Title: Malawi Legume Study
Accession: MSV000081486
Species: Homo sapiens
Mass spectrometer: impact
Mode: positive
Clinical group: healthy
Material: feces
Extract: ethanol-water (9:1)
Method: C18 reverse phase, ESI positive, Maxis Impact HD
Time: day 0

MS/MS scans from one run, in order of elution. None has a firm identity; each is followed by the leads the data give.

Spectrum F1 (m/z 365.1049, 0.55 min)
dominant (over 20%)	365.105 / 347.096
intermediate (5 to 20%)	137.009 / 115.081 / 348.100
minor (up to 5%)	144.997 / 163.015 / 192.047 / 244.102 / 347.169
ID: Ion formula probably C12H22NaO11+.

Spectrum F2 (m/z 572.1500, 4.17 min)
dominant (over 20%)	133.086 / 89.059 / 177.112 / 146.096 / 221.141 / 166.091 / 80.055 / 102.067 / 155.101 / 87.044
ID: Fragments with one fitting formula: 89.059 C4H9O2+, 87.044 C4H7O2+.

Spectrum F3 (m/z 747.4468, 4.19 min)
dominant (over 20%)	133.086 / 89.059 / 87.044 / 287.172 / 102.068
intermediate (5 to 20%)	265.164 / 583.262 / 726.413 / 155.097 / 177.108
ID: Fragments with one fitting formula: 89.059 C4H9O2+, 87.044 C4H7O2+.

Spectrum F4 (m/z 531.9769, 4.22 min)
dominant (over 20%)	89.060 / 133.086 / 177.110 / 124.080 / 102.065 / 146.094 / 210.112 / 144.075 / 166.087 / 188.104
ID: Fragments with one fitting formula: 102.065 C3H8N3O+, 89.060 C4H9O2+.

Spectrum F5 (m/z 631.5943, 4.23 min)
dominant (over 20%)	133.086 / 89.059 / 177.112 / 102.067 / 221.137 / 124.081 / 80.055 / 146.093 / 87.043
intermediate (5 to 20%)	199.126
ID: Fragments with one fitting formula: 89.059 C4H9O2+, 87.043 C4H7O2+.

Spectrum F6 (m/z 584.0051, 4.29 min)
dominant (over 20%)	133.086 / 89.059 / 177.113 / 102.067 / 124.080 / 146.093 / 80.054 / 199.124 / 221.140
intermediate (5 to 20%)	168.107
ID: Fragments with one fitting formula: 89.059 C4H9O2+.

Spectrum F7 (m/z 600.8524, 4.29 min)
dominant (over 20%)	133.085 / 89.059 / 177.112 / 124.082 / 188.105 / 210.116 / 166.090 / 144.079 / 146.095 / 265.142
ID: Fragments with one fitting formula: 89.059 C4H9O2+.

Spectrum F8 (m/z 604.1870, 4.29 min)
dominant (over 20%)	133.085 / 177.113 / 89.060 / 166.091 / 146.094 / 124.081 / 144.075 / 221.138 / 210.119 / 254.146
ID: Fragments with one fitting formula: 89.060 C4H9O2+.

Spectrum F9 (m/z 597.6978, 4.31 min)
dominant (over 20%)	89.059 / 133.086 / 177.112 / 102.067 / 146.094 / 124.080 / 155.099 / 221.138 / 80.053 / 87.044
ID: Fragments with one fitting formula: 89.059 C4H9O2+, 87.044 C4H7O2+.

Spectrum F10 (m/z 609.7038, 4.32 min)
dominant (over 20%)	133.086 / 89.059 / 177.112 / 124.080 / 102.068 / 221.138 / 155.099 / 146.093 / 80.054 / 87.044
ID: Fragments with one fitting formula: 89.059 C4H9O2+, 87.044 C4H7O2+.

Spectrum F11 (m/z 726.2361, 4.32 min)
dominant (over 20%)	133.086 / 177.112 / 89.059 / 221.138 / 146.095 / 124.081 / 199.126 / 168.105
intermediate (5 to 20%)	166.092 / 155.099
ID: Fragments with one fitting formula: 89.059 C4H9O2+.

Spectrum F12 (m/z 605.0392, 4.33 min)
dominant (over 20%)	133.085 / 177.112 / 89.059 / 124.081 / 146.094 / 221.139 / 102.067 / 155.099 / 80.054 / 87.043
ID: Fragments with one fitting formula: 89.059 C4H9O2+, 87.043 C4H7O2+.

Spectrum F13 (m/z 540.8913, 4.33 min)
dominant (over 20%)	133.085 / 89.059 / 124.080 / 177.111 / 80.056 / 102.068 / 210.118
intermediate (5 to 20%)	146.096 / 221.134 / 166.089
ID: Fragments with one fitting formula: 89.059 C4H9O2+.

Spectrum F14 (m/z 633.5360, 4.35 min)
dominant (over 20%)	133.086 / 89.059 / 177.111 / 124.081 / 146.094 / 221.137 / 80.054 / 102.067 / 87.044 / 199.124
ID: Fragments with one fitting formula: 89.059 C4H9O2+, 87.044 C4H7O2+.

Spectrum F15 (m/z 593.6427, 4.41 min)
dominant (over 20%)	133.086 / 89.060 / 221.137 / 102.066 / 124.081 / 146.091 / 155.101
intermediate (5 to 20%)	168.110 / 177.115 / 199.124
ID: Fragments with one fitting formula: 146.091 C5H12N3O2+, 102.066 C3H8N3O+, 89.060 C4H9O2+.
